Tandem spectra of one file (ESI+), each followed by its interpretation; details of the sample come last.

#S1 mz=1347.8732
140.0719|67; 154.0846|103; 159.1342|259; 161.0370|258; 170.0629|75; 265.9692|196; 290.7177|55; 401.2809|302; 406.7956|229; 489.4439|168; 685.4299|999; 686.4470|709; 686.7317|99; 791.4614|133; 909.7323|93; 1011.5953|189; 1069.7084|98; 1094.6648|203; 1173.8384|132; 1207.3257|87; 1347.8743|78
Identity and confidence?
The ion is C84H126NaO8P2+. Another ion of the same compound would help confirm this. Some main peaks are unassigned, so the spectrum may be mixed. Observed at 3.8 min.

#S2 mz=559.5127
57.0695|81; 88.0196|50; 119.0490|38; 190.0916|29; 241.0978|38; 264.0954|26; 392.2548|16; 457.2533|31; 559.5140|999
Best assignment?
The ion is C34H68N2NaO2+. Another ion of the same compound would help confirm this. Observed at 3.9 min.

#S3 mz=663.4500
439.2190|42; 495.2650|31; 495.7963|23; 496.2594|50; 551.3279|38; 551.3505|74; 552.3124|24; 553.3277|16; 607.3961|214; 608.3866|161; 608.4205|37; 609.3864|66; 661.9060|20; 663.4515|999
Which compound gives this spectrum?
The ion is C42H64O4P+. A better scan would help confirm this. Observed at 3.9 min.

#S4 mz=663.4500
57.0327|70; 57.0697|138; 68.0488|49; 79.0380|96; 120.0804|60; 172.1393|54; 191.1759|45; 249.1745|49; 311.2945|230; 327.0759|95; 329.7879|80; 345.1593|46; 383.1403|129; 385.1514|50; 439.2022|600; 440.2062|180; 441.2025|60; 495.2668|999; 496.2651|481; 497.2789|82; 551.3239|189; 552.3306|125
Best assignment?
Likely formula C42H63O4P ([M+H]+, ion C42H64O4P+). A better scan would help confirm this. Estimated probability 0.72. Observed at 3.9 min.
Candidates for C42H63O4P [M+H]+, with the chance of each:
Tris(2,4-di-tert-butylphenyl)phosphate, CC(C)(C)c1ccc(OP(=O)(Oc2ccc(C(C)(C)C)cc2C(C)(C)C)Oc2ccc(C(C)(C)C)cc2C(C)(C)C)c(C(C)(C)C)c1 0.14
tris(2,6-ditert-butylphenyl) phosphate, CC(C)(C)c1cccc(C(C)(C)C)c1OP(=O)(Oc1c(C(C)(C)C)cccc1C(C)(C)C)Oc1c(C(C)(C)C)cccc1C(C)(C)C 0.04
CC(C)(C)c1cc(OP(=O)(Oc2ccc(C(C)(C)C)cc2C(C)(C)C)Oc2ccc(C(C)(C)C)cc2C(C)(C)C)cc(C(C)(C)C)c1 0.03
something else 0.79
Annotated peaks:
551.3239: C34H48O4P+
497.2789: C30H42O4P+
495.2668: C30H40O4P+
439.2022: C26H32O4P+
385.1514: C22H26O4P+
383.1403: C22H24O4P+
327.0759: C18H16O4P+
57.0697: C4H9+
57.0327: C3H5O+

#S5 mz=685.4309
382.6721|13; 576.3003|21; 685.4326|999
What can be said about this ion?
The ion is C42H63NaO4P+. Another ion of the same compound would help confirm this. Observed at 3.9 min.

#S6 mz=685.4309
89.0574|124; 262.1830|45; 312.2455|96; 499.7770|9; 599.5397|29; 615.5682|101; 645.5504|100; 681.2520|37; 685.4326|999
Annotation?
Reads as siloxane background ion. A better scan would help confirm this. Estimated probability 0.93. Observed at 3.9 min.

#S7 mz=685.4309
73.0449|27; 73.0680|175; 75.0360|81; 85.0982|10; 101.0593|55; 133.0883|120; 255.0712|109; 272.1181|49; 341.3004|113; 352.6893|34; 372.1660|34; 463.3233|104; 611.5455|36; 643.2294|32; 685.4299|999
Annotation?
The ion is C42H63NaO4P+. Another ion of the same compound would help confirm this. Observed at 3.9 min.

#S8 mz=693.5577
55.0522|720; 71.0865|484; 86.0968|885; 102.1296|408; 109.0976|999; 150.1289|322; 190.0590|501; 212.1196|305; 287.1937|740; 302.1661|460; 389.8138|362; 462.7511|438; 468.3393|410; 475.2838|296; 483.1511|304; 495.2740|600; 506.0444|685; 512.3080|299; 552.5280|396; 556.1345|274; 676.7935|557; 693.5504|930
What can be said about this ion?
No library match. No confident formula. Fragments with one fitting formula: 86.0968 C5H12N+, 71.0865 C5H11+. Observed at 4.0 min.

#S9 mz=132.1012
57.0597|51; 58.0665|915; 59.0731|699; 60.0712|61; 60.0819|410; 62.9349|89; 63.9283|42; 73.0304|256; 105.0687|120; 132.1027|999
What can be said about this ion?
The ion is C6H14NO2+. A better scan would help confirm this. Estimated probability 0.98. Observed at 4.0 min.
Candidates, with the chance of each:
(2-hydroxy-3-oxopropyl)-trimethylazanium, C[N+](C)(C)CC(O)C=O as [M]+ 0.17
acetyloxymethyl(trimethyl)azanium, CC(=O)OC[N+](C)(C)C as [M]+ 0.07
2-formyloxyethyl(trimethyl)azanium, C[N+](C)(C)CCOC=O as [M]+ 0.04
Beta-alanine betaine, C[N+](C)(C)CCC(=O)[O-] as [M]+ 0.03
something else 0.69
Annotated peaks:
132.1027: C6H14NO2+ precursor
60.0819: C3H10N+
58.0665: C3H8N+

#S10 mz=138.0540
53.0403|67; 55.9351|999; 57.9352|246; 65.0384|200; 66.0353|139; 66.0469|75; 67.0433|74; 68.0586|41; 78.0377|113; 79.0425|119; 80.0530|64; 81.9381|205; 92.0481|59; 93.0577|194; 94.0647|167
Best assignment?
The ion is C7H8NO2+. A better scan would help confirm this. Some main peaks are unassigned, so the spectrum may be mixed. Observed at 4.1 min.

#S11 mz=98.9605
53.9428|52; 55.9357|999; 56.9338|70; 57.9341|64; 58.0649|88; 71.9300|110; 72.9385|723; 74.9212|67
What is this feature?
Reads as inorganic or metal-containing ion. Estimated probability 0.80. Observed at 4.1 min.

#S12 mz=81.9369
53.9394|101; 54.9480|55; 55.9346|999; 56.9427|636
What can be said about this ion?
Reads as inorganic or metal-containing ion. Estimated probability 0.80. Observed at 4.1 min.

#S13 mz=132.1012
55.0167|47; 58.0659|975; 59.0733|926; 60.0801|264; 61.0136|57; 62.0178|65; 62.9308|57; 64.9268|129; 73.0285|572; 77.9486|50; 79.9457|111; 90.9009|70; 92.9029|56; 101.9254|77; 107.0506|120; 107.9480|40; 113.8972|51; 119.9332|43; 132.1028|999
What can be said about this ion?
Likely formula C6H13NO2 ([M+H]+, ion C6H14NO2+). A better scan would help confirm this. Estimated probability 0.85. Observed at 4.1 min.
Annotated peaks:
132.1028: C6H14NO2+ precursor
73.0285: C3H5O2+
60.0801: C3H10N+
58.0659: C3H8N+
55.0167: C3H3O+

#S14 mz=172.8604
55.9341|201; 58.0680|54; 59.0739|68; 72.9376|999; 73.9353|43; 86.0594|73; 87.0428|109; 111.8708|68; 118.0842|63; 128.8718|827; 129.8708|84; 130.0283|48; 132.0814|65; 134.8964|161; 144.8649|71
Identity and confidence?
Reads as inorganic or metal-containing ion. Estimated probability 0.80. Observed at 4.1 min.

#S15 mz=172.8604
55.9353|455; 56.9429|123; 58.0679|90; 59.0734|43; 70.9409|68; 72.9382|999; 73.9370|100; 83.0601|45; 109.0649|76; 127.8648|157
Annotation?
Reads as inorganic or metal-containing ion. Estimated probability 0.80. Observed at 4.1 min.

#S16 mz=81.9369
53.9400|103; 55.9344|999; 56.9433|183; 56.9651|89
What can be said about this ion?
Reads as inorganic or metal-containing ion. Estimated probability 0.80. Observed at 4.2 min.

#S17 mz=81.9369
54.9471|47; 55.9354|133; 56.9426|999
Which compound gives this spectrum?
Reads as inorganic or metal-containing ion. Estimated probability 0.80. Observed at 4.2 min.

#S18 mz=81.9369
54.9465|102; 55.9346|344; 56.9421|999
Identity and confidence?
Reads as inorganic or metal-containing ion. Estimated probability 0.80. Observed at 4.2 min.

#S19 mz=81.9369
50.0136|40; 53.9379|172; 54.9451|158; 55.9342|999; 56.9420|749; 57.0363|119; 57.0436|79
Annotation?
Reads as inorganic or metal-containing ion. Estimated probability 0.80. Observed at 4.2 min.

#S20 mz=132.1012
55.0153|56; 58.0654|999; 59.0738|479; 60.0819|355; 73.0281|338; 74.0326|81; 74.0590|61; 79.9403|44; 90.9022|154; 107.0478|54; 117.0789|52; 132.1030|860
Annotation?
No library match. Ranked ion formulas (unconfirmed): C6H14NO2+ (61% of fragment height). If C6H14NO2+: peaks explained: 74.0590 C3H8NO+, 73.0281 C3H5O2+, 60.0819 C3H10N+, 58.0654 C3H8N+. Mass differences fit C3H9N to 73.0281. Observed at 4.3 min.

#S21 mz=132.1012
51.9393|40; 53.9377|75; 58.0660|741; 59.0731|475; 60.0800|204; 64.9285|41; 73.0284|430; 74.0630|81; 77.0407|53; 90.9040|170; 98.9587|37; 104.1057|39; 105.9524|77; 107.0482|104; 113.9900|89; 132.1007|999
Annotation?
Likely formula C6H13NO2 ([M+H]+, ion C6H14NO2+). A better scan would help confirm this. Estimated probability 0.85. Observed at 4.3 min.
Annotated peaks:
132.1007: C6H14NO2+ precursor
104.1057: C5H14NO+
73.0284: C3H5O2+
60.0800: C3H10N+
58.0660: C3H8N+

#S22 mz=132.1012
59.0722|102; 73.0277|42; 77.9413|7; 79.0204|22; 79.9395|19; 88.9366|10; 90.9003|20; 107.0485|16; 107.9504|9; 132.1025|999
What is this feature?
The ion is C6H14NO2+. Estimated probability 0.91. Observed at 4.4 min.
Candidates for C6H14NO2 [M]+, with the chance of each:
(2-hydroxy-3-oxopropyl)-trimethylazanium, C[N+](C)(C)CC(O)C=O 0.20
acetyloxymethyl(trimethyl)azanium, CC(=O)OC[N+](C)(C)C 0.05
(3-hydroxyoxiran-2-yl)methyl-trimethylazanium, C[N+](C)(C)CC1OC1O 0.03
something else 0.72
Annotated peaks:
132.1025: C6H14NO2+ precursor
73.0277: C3H5O2+

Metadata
Organism or sample type: Antarctic bacteria
MS platform: Agilent QTOF
Study: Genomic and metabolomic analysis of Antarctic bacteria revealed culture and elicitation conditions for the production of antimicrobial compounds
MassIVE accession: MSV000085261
